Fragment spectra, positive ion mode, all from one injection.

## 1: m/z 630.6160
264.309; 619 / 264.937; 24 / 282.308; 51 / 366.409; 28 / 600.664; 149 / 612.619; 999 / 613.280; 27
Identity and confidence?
The ion is C42H80NO2+. A better scan would help confirm this. Much of the strong signal is not assigned to this ion. RT = 24.5 min

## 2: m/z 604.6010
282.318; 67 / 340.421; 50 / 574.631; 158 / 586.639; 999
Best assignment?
Best ion formula, uncertain: C40H78NO2+. A better scan would help confirm this. Much of the strong signal is not assigned to this ion. RT = 24.5 min

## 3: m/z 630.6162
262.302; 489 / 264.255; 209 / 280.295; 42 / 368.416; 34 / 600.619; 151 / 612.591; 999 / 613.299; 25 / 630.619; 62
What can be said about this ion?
Best ion formula, uncertain: C42H80NO2+. A better scan would help confirm this. Much of the strong signal is not assigned to this ion. RT = 24.6 min

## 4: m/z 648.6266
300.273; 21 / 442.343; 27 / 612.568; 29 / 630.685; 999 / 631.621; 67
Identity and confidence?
The ion is C42H82NO3+. A better scan would help confirm this. Much of the strong signal is not assigned to this ion. RT = 24.6 min

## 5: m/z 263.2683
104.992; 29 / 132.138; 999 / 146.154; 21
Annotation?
Best ion formula, uncertain: C14H35N2O2+. RT = 24.8 min.
Annotated peaks: 132.138 C7H18NO+

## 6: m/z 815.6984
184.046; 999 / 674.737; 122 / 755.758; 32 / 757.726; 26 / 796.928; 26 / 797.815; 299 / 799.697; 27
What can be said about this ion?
Best ion formula, uncertain: C47H96N2O6P+. Much of the strong signal is not assigned to this ion. RT = 25.0 min

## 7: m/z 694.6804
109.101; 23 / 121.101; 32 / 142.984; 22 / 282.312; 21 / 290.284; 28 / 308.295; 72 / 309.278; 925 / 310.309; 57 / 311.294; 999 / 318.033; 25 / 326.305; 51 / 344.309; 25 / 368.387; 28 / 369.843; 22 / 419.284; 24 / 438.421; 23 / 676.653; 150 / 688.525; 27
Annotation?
Candidate ion formulas, none certain: C43H88N3O3+ (71% of fragment height). The first would be C43H87N3O3 as [M+H]+. If C43H88N3O3+: peaks explained: 326.305 C20H40NO2+, 311.294 C20H39O2+, 310.309 C20H40NO+, 309.278 C20H37O2+, 308.295 C20H38NO+. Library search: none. RT = 25.0 min

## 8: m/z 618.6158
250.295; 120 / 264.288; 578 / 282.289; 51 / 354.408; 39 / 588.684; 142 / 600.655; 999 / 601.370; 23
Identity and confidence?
Reads as inorganic or metal-containing ion. RT = 25.0 min

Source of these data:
MS platform: LTQ Velos ETD
Run type: pooled QC
Method: LC-MS/MS lipidomics positive mode
Data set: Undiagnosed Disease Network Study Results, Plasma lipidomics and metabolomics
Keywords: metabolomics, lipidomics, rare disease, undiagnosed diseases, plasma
